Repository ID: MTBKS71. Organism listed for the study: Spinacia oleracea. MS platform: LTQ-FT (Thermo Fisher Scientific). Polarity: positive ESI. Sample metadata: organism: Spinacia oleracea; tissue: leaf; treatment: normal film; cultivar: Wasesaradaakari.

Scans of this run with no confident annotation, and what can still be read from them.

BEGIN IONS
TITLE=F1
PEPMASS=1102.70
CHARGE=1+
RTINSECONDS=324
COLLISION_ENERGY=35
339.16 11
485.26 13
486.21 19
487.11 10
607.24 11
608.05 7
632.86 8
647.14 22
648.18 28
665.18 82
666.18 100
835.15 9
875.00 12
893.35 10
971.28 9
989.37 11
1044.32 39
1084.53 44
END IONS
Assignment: Best ion formula, uncertain: C60H93N8O11+. What was isolated is the M+1 isotope of that ion.

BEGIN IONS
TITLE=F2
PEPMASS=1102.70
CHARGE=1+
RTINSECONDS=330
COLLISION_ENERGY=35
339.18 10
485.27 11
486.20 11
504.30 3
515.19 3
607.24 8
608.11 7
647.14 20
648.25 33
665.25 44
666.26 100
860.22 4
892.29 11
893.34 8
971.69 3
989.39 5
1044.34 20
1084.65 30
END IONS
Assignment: Tentatively Aureobasidin A, CCC(C)C1NC(=O)C2CCCN2C(=O)C(Cc2ccccc2)N(C)C(=O)C(Cc2ccccc2)NC(=O)C(C(C)C)N(C)C(=O)C(C(C)CC)OC(=O)C(C(C)(C)O)N(C)C(=O)C(CC(C)C)NC(=O)C(C(C)C)N(C)C1=O or a related isomer (C60H92N8O11, [M+H]+). What was isolated is the M+1 isotope of that ion.

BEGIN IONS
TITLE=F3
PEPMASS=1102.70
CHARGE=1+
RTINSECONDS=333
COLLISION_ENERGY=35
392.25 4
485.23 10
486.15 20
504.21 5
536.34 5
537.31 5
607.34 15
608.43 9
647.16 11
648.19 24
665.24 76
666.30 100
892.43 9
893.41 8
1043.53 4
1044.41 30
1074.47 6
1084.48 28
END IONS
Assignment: Tentatively Aureobasidin A, CCC(C)C1NC(=O)C2CCCN2C(=O)C(Cc2ccccc2)N(C)C(=O)C(Cc2ccccc2)NC(=O)C(C(C)C)N(C)C(=O)C(C(C)CC)OC(=O)C(C(C)(C)O)N(C)C(=O)C(CC(C)C)NC(=O)C(C(C)C)N(C)C1=O or a related isomer (C60H92N8O11, [M+H]+). What was isolated is the M+1 isotope of that ion.

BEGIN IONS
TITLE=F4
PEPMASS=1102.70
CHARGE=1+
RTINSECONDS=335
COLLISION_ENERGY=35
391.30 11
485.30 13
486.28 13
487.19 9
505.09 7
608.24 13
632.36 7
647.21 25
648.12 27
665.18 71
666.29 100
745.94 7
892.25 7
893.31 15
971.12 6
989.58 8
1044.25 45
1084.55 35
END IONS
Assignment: Best ion formula, uncertain: C60H93N8O11+. What was isolated is the M+1 isotope of that ion.

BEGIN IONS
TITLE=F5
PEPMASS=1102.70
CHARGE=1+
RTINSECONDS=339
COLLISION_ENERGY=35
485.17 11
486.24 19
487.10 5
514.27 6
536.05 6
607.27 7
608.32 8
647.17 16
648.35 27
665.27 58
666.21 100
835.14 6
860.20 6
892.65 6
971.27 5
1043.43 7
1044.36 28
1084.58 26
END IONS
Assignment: Tentatively Aureobasidin A, CCC(C)C1NC(=O)C2CCCN2C(=O)C(Cc2ccccc2)N(C)C(=O)C(Cc2ccccc2)NC(=O)C(C(C)C)N(C)C(=O)C(C(C)CC)OC(=O)C(C(C)(C)O)N(C)C(=O)C(CC(C)C)NC(=O)C(C(C)C)N(C)C1=O or a related isomer (C60H92N8O11, [M+H]+). What was isolated is the M+1 isotope of that ion.

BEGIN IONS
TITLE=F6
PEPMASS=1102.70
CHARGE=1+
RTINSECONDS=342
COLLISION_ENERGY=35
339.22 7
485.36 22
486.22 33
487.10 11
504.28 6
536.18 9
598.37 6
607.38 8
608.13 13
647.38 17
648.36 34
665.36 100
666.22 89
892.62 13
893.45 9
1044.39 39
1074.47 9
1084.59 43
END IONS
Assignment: Tentatively Aureobasidin A, CCC(C)C1NC(=O)C2CCCN2C(=O)C(Cc2ccccc2)N(C)C(=O)C(Cc2ccccc2)NC(=O)C(C(C)C)N(C)C(=O)C(C(C)CC)OC(=O)C(C(C)(C)O)N(C)C(=O)C(CC(C)C)NC(=O)C(C(C)C)N(C)C1=O or a related isomer (C60H92N8O11, [M+H]+). What was isolated is the M+1 isotope of that ion.

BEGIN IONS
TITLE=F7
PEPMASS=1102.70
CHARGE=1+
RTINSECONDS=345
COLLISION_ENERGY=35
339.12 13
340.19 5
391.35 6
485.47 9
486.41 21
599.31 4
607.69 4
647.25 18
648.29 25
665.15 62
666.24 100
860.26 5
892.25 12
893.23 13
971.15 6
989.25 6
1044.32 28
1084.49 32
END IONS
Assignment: Tentatively Aureobasidin A, CCC(C)C1NC(=O)C2CCCN2C(=O)C(Cc2ccccc2)N(C)C(=O)C(Cc2ccccc2)NC(=O)C(C(C)C)N(C)C(=O)C(C(C)CC)OC(=O)C(C(C)(C)O)N(C)C(=O)C(CC(C)C)NC(=O)C(C(C)C)N(C)C1=O or a related isomer (C60H92N8O11, [M+H]+). What was isolated is the M+1 isotope of that ion.

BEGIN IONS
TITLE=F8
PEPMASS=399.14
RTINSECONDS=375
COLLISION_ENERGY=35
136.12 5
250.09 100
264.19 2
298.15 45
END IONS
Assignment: Best ion formula, uncertain: C15H23N6O5S+. This spectrum alone may not be enough to confirm it.
Chance of each structure for C15H23N6O5S [M+H]+: S-adenosyl-L-methionine, C[S+](CCC(N)C(=O)O)CC1OC(n2cnc3c(N)ncnc32)C(O)C1O: 30% | none of these: 70%

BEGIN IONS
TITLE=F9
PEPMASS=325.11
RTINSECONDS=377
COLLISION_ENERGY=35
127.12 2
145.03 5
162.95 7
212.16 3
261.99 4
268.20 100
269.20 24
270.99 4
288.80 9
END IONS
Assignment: Best ion formula, uncertain: C12H21O10+. This spectrum alone may not be enough to confirm it.

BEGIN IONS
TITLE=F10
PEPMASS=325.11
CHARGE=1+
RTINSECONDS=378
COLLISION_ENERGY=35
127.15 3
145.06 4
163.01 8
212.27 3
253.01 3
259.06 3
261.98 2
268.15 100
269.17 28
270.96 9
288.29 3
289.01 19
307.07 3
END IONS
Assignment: Best ion formula, uncertain: C12H21O10+. This spectrum alone may not be enough to confirm it.

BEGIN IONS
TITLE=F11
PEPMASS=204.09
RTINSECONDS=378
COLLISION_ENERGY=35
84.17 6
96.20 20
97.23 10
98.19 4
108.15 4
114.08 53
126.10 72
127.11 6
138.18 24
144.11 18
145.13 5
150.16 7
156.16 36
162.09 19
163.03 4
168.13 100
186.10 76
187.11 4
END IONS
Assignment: Best ion formula, uncertain: C8H14NO5+. This spectrum alone may not be enough to confirm it.

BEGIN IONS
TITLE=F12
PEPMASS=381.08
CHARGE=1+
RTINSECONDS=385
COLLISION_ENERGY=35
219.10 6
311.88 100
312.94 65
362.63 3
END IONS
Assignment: Reads as inorganic or metal-containing ion. A better scan would help confirm this.

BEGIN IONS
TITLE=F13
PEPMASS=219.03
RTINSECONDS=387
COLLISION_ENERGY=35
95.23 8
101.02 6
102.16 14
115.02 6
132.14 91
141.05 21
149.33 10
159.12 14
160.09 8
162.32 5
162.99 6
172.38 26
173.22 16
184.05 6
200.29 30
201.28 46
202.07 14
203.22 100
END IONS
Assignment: Best ion formula, uncertain: C9H8NaO5+. This spectrum alone may not be enough to confirm it.

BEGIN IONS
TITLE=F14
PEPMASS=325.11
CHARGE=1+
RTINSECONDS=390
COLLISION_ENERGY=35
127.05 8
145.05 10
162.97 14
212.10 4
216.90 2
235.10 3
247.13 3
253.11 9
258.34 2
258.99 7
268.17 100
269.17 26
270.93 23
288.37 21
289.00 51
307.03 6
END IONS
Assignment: Best ion formula, uncertain: C12H21O10+. This spectrum alone may not be enough to confirm it.

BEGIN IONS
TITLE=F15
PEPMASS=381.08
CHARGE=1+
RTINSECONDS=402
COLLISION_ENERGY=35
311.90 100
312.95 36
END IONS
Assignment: Reads as inorganic or metal-containing ion. A better scan would help confirm this.
